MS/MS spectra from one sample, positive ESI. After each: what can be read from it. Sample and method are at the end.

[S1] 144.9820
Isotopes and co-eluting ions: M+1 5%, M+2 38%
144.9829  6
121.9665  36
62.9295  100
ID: Likely inorganic or metal-containing ion. Elutes at 27.4 min. Collision energy 53.

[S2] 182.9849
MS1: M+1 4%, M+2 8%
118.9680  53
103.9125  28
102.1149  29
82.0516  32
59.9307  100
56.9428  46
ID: Likely inorganic or metal-containing ion. A better scan would help confirm this. Elutes at 27.4 min. Collision energy 53.

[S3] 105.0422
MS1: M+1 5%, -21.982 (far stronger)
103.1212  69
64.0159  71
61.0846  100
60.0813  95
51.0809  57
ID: Composition C4H6N2Na+; not identified further. This ion alone may not settle the call. Elutes at 27.4 min. Collision energy 53.

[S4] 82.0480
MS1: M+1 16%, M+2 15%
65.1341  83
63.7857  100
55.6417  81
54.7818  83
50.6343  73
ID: Ion formula probably C4H5N2+. The selected precursor is its M+1 isotope peak. Elutes at 27.4 min. Collision energy 53.

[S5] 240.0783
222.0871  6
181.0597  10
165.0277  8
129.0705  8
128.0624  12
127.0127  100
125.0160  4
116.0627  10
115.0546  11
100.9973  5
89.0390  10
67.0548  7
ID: Ion formula probably C12H15ClNO2+. The call may need more than this one scan. Much of the strong signal is not assigned to this ion. The spectrum may be mixed. Elutes at 27.4 min. Collision energy 53.

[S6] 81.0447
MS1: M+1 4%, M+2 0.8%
81.0451  39 [precursor]
54.0344  100 [C3H4N+ (loss of HCN)]
53.9980  9
ID: Likely formula C4H4N2 ([M+H]+, ion C4H5N2+). Elutes at 27.5 min. Collision energy 53.
Possible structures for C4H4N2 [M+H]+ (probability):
- 0.11 Pyridazine, c1ccnnc1
- 0.11 Pyrimidine, c1cncnc1
- 0.05 Pyrazine, c1cnccn1
- 0.73 none of these

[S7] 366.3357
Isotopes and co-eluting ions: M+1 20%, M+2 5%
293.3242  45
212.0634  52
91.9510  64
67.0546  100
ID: Ion formula probably C23H44NO2+. Much of the strong signal is not assigned to this ion. Elutes at 27.5 min. Collision energy 53.

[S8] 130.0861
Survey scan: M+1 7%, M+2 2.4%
102.1277  60
91.9484  70
85.0404  91
84.0812  70 [C5H10N+ (loss of CH2O2)]
74.0963  54 [C4H12N+ (loss of C2O2)]
71.0130  100 [C3H3O2+ (loss of C3H9N)]
57.0703  97 [C4H9+ (loss of C2H3NO2)]
ID: Likely formula C6H11NO2 ([M+H]+, ion C6H12NO2+). Elutes at 27.6 min. Collision energy 53.

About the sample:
Species: Rattus norvegicus
Acquired on: Thermo Q Exactive Orbitrap
Sample metadata: health: chronic social isolation (depression model); time: 3 weeks treatment; material: serum; treatment: vehicle (saline); group: Chronic social isolation; chromatography: HILIC; SeQuant ZIC-HILIC (150 x 2.1mm,5um)
Study: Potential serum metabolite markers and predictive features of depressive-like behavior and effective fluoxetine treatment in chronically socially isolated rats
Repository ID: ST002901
